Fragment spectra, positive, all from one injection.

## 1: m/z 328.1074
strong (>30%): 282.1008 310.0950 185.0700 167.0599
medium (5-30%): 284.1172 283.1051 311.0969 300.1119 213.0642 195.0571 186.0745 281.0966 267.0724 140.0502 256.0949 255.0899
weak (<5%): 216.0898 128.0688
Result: Likely formula C20H13N3O2 ([M+H]+, ion C20H14N3O2+). RT 5.0 min.
Possible structures for C20H13N3O2 [M+H]+ (probability): 1-(1H-indol-3-yl)-9H-pyrido[3,4-b]indole-3-carboxylic acid, O=C(O)c1cc2c([nH]c3ccccc32)c(-c2c[nH]c3ccccc23)n1: 45%; Bisindolylmaleimide, O=C1N=C(O)C(c2c[nH]c3ccccc23)=C1c1c[nH]c2ccccc12: 3%; not listed: 52%
Annotated peaks: 140.0502 = C10H6N+ (C10H8N2O2 lost); 167.0599 = C11H7N2+ (C9H7NO2 lost); 185.0700 = C11H9N2O+ (C9H5NO lost); 195.0571 = C12H7N2O+ (C8H7NO lost); 213.0642 = C12H9N2O2+ (C8H5N lost); 255.0899 = C18H11N2+ (C2H3NO2 lost); 282.1008 = C19H12N3+ (CH2O2 lost); 284.1172 = C19H14N3+ (CO2 lost); 300.1119 = C19H14N3O+ (CO lost); 310.0950 = C20H12N3O+ (H2O lost)

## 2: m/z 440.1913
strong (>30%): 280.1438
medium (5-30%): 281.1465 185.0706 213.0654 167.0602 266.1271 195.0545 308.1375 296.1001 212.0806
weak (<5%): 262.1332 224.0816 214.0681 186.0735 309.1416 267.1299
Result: Likely formula C22H25N5O5 ([M+H]+, ion C22H26N5O5+). RT 5.1 min.
Possible structures for C22H25N5O5 [M+H]+ (probability): CC(C)CC(NC(=O)c1cc2c(cn1)[nH]c1ccccc12)C(=O)NC(CC(N)=O)C(=O)O (in silico): 18%; not listed: 82%
Annotated peaks: 167.0602 = C11H7N2+; 185.0706 = C11H9N2O+; 195.0545 = C12H7N2O+; 212.0806 = C12H10N3O+; 213.0654 = C12H9N2O2+

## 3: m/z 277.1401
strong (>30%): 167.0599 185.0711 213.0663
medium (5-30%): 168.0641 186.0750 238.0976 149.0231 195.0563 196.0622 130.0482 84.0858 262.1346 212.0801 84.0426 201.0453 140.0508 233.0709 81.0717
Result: Tentative composition C14H22NaO4+. Another ion of the same compound would help confirm this. Much of the strong signal is not assigned to this ion. RT 5.2 min.

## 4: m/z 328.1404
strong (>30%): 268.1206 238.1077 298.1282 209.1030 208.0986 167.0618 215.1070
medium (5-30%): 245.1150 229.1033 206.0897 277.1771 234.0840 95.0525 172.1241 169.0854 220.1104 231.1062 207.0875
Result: Precursor loses CH2O to 298.1282, C2H4O2 to 268.1206. No confident formula. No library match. RT 5.2 min.

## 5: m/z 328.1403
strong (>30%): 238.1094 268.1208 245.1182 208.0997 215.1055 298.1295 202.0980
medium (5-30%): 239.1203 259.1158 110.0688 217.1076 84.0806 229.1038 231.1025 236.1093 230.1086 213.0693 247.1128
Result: Precursor loses CH2O to 298.1295, C2H4O2 to 268.1208. Low-mass fragments fit 84.0806 C5H10N+. Commonly read as 84.0806 (lysine or pipecolate immonium), though other structures fit. No confident formula. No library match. RT 5.3 min.

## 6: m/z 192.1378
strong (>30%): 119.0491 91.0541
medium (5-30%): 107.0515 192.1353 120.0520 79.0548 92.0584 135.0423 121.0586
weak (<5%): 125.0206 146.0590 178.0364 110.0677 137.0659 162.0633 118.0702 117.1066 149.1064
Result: The ion is C12H18NO+. A better scan would help confirm this. RT 5.3 min.
Annotated peaks: 79.0548 = C6H7+ (C6H11NO lost); 91.0541 = C7H7+ (C5H11NO lost); 119.0491 = C8H7O+ (C4H11N lost)

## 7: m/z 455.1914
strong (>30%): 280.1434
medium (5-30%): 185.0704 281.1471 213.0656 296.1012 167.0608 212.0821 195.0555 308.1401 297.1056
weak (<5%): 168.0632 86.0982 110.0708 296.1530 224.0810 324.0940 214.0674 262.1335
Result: Tentative composition C23H27N4O6+. RT 5.3 min.
Annotated peaks: 167.0608 = C11H7N2+; 185.0704 = C11H9N2O+; 195.0555 = C12H7N2O+; 212.0821 = C12H10N3O+; 213.0656 = C12H9N2O2+; 280.1434 = C17H18N3O+ (C6H9NO5 lost); 296.1012 = C16H14N3O3+ (C7H13NO3 lost); 308.1401 = C18H18N3O2+ (C5H9NO4 lost)

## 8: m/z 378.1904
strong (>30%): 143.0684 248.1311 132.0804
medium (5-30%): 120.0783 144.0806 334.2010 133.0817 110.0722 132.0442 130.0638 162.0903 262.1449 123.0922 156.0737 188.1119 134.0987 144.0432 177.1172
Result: Tentative composition C20H28NO6+. RT 5.4 min.
Possible structures for C20H27NO6 [M+H]+ (probability): C=C(C)C(=O)OCC(O)CN(CC(O)COC(=O)C(=C)C)c1ccccc1: 38%; not listed: 62%
Annotated peaks: 130.0638 = C9H8N+; 132.0442 = C8H6NO+; 132.0804 = C9H10N+; 144.0432 = C9H6NO+; 144.0806 = C10H10N+; 162.0903 = C10H12NO+; 248.1311 = C14H18NO3+ (C6H10O3 lost); 262.1449 = C15H20NO3+ (C5H8O3 lost); 334.2010 = C19H28NO4+ (CO2 lost)

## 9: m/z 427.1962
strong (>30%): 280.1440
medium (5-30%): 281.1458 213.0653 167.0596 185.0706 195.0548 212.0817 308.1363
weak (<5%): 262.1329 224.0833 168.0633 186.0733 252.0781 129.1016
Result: [M+H]+ of C22H26N4O5; a weak lead is CCC(C)C(NC(=O)c1cc2c(cn1)[nH]c1ccccc12)C(=O)NC(C(=O)O)C(C)O or something close to it. RT 5.4 min.
Possible structures for C22H26N4O5 [M+H]+ (probability): CC(C)CC(NC(=O)c1cc2c(cn1)[nH]c1ccccc12)C(=O)NC(C(=O)O)C(C)O: 30%; CCC(C)C(NC(=O)c1cc2c(cn1)[nH]c1ccccc12)C(=O)NC(C(=O)O)C(C)O: 29%; not listed: 41%
Annotated peaks: 167.0596 = C11H7N2+; 185.0706 = C11H9N2O+; 195.0548 = C12H7N2O+; 212.0817 = C12H10N3O+; 213.0653 = C12H9N2O2+; 262.1329 = C17H16N3+ (C5H11NO5 lost); 280.1440 = C17H18N3O+ (C5H9NO4 lost)

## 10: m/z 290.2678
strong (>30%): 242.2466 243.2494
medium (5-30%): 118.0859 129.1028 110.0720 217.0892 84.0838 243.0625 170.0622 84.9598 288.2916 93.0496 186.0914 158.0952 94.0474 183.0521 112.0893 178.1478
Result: Tentative composition C16H36NO3+. A better scan would help confirm this. Much of the strong signal is not assigned to this ion. RT 5.4 min.

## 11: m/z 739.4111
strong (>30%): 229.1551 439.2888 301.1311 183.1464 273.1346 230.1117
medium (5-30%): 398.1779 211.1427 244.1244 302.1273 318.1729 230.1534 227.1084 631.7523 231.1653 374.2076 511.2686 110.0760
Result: Likely formula C37H54N8O8 ([M+H]+, ion C37H55N8O8+). A better scan would help confirm this. RT 5.4 min.
Annotated peaks: 229.1551 = C11H21N2O3+; 230.1534 = C15H20NO+; 244.1244 = C5H18N5O6+

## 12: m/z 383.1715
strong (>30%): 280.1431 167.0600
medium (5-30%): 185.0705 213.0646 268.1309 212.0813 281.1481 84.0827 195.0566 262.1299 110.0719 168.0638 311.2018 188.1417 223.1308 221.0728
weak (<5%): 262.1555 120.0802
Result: Tentative composition C20H23N4O4+. RT 5.4 min.
Annotated peaks: 84.0827 = C5H10N+; 110.0719 = C5H8N3+; 120.0802 = C8H10N+; 167.0600 = C11H7N2+; 185.0705 = C11H9N2O+ (C9H14N2O3 lost); 195.0566 = C12H7N2O+ (C8H16N2O3 lost); 212.0813 = C12H10N3O+ (C8H13NO3 lost); 213.0646 = C12H9N2O2+ (C8H14N2O2 lost); 221.0728 = C14H9N2O+ (C6H14N2O3 lost); 262.1555 = C14H20N3O2+ (C6H3NO2 lost); 280.1431 = C17H18N3O+ (C3H5NO3 lost)

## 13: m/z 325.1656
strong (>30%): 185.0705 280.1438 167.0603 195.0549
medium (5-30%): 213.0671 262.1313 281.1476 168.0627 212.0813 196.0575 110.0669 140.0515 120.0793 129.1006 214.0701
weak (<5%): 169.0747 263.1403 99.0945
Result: Likely formula C18H20N4O2 ([M+H]+, ion C18H21N4O2+). RT 5.5 min.
Annotated peaks: 120.0793 = C8H10N+; 129.1006 = C6H13N2O+ (C12H8N2O lost); 140.0515 = C10H6N+ (C8H15N3O2 lost); 167.0603 = C11H7N2+ (C7H14N2O2 lost); 169.0747 = C11H9N2+ (C7H12N2O2 lost); 185.0705 = C11H9N2O+ (C7H12N2O lost); 195.0549 = C12H7N2O+ (C6H14N2O lost); 212.0813 = C12H10N3O+ (C6H11NO lost); 213.0671 = C12H9N2O2+ (C6H12N2 lost); 262.1313 = C17H16N3+ (CH5NO2 lost); 280.1438 = C17H18N3O+ (CH3NO lost)

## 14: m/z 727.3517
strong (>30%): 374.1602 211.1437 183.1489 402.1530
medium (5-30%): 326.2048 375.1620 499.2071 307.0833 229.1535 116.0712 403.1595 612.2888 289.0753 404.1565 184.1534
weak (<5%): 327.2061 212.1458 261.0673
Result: Low-mass fragments fit 116.0712 C5H10NO2+. No confident formula. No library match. RT 5.5 min.

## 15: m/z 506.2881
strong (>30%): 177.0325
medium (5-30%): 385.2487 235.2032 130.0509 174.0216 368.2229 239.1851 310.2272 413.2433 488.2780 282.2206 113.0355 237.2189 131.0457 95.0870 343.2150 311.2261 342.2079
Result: Precursor loses H2O to 488.2780. Low-mass fragments fit 95.0870 C7H11+. No confident formula. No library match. RT 5.7 min.

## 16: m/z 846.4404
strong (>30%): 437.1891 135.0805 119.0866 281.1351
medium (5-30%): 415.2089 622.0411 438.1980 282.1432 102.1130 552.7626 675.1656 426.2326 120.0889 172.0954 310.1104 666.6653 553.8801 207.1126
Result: Tentative composition C48H64NO12+. Another ion of the same compound would help confirm this. RT 5.9 min.
Annotated peaks: 119.0866 = C9H11+; 135.0805 = C9H11O+; 172.0954 = C8H14NO3+; 281.1351 = C22H17+; 437.1891 = C33H25O+; 438.1980 = C18H32NO11+

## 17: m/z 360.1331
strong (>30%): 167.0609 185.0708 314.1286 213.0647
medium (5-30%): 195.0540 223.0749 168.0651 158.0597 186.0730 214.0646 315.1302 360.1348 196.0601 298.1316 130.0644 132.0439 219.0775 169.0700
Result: [M+H]+ of C21H17N3O3, probably O=C(NC(Cc1ccccc1)C(=O)O)c1nccc2c1[nH]c1ccccc12. Class: Carboxylic acids and derivatives. RT 6.0 min.
Possible structures for C21H17N3O3 [M+H]+ (probability): O=C(NC(Cc1ccccc1)C(=O)O)c1nccc2c1[nH]c1ccccc12: 72%; O=C(NC(Cc1ccccc1)C(=O)O)c1cc2c(cn1)[nH]c1ccccc12: 6%; not listed: 22%
Annotated peaks: 130.0644 = C9H8N+; 132.0439 = C8H6NO+; 158.0597 = C10H8NO+; 167.0609 = C11H7N2+ (C10H11NO3 lost); 185.0708 = C11H9N2O+ (C10H9NO2 lost); 195.0540 = C12H7N2O+ (C9H11NO2 lost); 213.0647 = C12H9N2O2+ (C9H9NO lost); 219.0775 = C11H11N2O3+ (C10H7N lost); 223.0749 = C15H11O2+ (C6H7N3O lost); 314.1286 = C20H16N3O+ (CH2O2 lost); 360.1348 = C21H18N3O3+ precursor

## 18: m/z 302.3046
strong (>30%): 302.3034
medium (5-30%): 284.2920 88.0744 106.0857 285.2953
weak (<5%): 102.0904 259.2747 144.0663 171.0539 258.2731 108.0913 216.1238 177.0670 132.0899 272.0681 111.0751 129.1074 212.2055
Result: The ion is C18H40NO2+. RT 6.0 min.

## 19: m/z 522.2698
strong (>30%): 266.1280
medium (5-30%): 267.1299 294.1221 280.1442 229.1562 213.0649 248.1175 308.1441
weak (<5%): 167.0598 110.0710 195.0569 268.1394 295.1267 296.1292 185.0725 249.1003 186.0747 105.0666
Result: Likely formula C28H35N5O5 ([M+H]+, ion C28H36N5O5+). RT 6.0 min.
Annotated peaks: 110.0710 = C5H8N3+; 167.0598 = C11H7N2+; 213.0649 = C12H9N2O2+; 248.1175 = C16H14N3+; 280.1442 = C17H18N3O+

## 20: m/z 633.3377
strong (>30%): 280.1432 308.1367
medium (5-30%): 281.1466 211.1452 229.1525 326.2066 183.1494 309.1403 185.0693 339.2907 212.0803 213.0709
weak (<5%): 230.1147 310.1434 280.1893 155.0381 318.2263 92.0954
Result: Tentative composition C27H49N6O11+. The call may need more than this one scan. RT 6.2 min.
Annotated peaks: 183.1494 = C10H19N2O+; 211.1452 = C11H19N2O2+; 229.1525 = C11H21N2O3+; 230.1147 = C9H16N3O4+

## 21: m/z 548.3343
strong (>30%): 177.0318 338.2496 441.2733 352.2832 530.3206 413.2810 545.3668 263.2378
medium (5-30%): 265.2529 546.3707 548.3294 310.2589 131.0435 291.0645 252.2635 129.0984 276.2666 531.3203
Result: Precursor loses H2O to 530.3206. Tentative formulas, best first: C29H46N3O7+ (78% of fragment height). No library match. RT 6.3 min.

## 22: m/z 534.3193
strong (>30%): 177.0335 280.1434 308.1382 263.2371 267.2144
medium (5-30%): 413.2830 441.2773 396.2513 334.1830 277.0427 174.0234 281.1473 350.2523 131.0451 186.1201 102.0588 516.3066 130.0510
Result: Precursor loses H2O to 516.3066. No confident formula. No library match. RT 6.3 min.

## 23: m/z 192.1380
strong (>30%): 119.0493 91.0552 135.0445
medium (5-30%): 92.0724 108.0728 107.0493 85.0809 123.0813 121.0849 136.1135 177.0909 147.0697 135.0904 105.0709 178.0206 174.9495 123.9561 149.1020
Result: Tentatively DEET, CCN(CC)C(=O)c1cccc(C)c1 (C12H17NO, [M+H]+). RT 6.4 min.
Possible structures for C12H17NO [M+H]+ (probability): DEET, CCN(CC)C(=O)c1cccc(C)c1: 57%; not listed: 43%
Annotated peaks: 91.0552 = C7H7+ (C5H11NO lost); 105.0709 = C8H9+ (C4H9NO lost); 107.0493 = C7H7O+ (C5H11N lost); 119.0493 = C8H7O+ (C4H11N lost); 123.0813 = C8H11O+ (C4H7N lost); 136.1135 = C9H14N+ (C3H4O lost)

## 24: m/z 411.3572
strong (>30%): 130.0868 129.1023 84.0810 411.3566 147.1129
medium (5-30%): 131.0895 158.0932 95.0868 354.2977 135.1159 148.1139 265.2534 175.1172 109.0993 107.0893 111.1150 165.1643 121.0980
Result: Probably FA 18:1 amide of lysine, C24H46N2O3, as [M+H]+. RT 6.5 min.
Annotated peaks: 84.0810 = C5H10N+; 95.0868 = C7H11+; 109.0993 = C8H13+; 121.0980 = C4H13N2O2+; 129.1023 = C6H13N2O+; 130.0868 = C6H12NO2+; 135.1159 = C10H15+; 147.1129 = C6H15N2O2+; 165.1643 = C12H21+; 265.2534 = C18H33O+ (C6H14N2O2 lost); 354.2977 = C21H40NO3+ (C3H7N lost); 411.3566 = C24H47N2O3+ precursor

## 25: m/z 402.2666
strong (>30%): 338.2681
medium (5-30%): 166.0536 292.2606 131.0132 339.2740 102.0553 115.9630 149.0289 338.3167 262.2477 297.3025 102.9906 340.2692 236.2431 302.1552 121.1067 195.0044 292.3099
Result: Tentative composition C21H40NO4S+. RT 6.5 min.
Annotated peaks: 102.0553 = C4H8NO2+; 166.0536 = C5H12NO3S+; 292.2606 = C19H34NO+ (C2H6O3S lost); 338.2681 = C20H36NO3+ (CH4OS lost); 340.2692 = C20H38NOS+ (CH2O3 lost)

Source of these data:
Source given for the study: environmental samples
MS platform: maXis
Preparation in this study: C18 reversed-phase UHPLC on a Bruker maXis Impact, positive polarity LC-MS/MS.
Material: bacterial isolate
Setting: cave
Study: Cave Bacteria Metabolic Profiling
Accession: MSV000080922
